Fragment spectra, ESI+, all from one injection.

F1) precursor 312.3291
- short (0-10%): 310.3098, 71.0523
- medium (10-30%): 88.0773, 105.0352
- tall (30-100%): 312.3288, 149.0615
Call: Composition C20H42NO+; not identified further. This scan alone may not settle the call. Retention 8.9 min.

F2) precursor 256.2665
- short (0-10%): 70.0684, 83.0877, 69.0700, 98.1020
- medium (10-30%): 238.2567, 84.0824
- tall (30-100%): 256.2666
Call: Composition C16H34NO+; not identified further. This scan alone may not settle the call. Retention 8.7 min.

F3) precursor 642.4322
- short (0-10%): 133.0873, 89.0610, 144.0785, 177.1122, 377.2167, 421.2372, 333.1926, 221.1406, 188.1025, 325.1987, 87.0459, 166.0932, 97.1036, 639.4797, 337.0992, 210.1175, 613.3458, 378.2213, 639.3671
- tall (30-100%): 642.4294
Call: Low-mass fragments fit 89.0610 C4H9O2+, 87.0459 C4H7O2+. Retention 9.0 min.

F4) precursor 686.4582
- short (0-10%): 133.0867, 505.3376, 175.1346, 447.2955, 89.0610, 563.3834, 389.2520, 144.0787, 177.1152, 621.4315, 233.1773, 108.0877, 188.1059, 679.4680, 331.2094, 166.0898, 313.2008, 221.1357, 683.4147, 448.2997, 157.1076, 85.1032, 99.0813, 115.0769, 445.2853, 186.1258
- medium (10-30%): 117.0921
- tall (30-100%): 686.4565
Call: Low-mass fragments fit 115.0769 C6H11O2+, 89.0610 C4H9O2+. Retention 9.0 min.

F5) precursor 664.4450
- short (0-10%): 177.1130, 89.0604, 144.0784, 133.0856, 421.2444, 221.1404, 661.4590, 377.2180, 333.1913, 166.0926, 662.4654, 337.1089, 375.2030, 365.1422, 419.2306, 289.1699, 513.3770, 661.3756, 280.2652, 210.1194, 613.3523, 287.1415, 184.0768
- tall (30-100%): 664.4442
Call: Low-mass fragments fit 89.0604 C4H9O2+. Formula candidates: C37H62NO9+, score 0.20. Retention 9.0 min.

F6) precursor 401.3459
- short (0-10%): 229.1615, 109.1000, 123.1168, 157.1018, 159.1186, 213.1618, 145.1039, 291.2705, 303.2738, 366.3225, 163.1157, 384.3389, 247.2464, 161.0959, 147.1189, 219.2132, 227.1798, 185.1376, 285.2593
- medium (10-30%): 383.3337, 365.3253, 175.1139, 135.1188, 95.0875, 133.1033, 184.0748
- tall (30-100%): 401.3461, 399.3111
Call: Losses from the precursor: H2O to 383.3337, 2 H2O to 365.3253. Low-mass fragments fit 159.1186 C12H15+, 135.1188 C10H15+, 95.0875 C7H11+. Retention 8.9 min.

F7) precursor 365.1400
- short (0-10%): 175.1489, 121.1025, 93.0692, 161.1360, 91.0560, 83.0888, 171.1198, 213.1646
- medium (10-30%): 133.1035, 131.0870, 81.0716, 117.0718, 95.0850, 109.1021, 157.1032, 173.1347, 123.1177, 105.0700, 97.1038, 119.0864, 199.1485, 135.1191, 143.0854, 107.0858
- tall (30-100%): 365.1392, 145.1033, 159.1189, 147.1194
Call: Best ion formula, uncertain: C22H21O5+. Retention 8.7 min.
Peak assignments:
  81.0716 C6H9+
  91.0560 C7H7+
  93.0692 C7H9+
  95.0850 C7H11+
  105.0700 C8H9+
  107.0858 C8H11+
  109.1021 C8H13+
  117.0718 C9H9+
  119.0864 C9H11+
  121.1025 C9H13+
  131.0870 C10H11+
  143.0854 C11H11+
  145.1033 C11H13+
  157.1032 C12H13+
  159.1189 C12H15+
  365.1392 C22H21O5+ precursor

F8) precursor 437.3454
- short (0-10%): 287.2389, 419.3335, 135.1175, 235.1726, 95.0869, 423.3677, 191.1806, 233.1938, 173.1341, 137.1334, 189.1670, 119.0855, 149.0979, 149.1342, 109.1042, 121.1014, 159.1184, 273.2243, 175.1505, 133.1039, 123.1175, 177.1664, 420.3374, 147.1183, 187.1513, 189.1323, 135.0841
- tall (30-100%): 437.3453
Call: Best ion formula, uncertain: C30H45O2+. Retention 8.9 min.
Peak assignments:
  95.0869 C7H11+
  119.0855 C9H11+
  121.1014 C9H13+
  123.1175 C9H15+
  135.1175 C10H15+
  137.1334 C10H17+
  147.1183 C11H15+
  149.0979 C10H13O+
  149.1342 C11H17+
  159.1184 C12H15+
  173.1341 C13H17+
  175.1505 C13H19+
  177.1664 C13H21+
  191.1806 C14H23+
  235.1726 C15H23O2+
  273.2243 C19H29O+
  287.2389 C20H31O+
  419.3335 C30H43O+ (loss of H2O)
  437.3453 C30H45O2+ precursor

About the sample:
Sample origin: Homo sapiens
MS platform: maXis
Preparation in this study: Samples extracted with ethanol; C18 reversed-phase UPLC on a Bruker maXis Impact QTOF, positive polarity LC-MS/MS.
Material: feces
Method: C18 RP-UPLC maXis Impact positive mode
Clinical group: healthy late preterm infant
Accession: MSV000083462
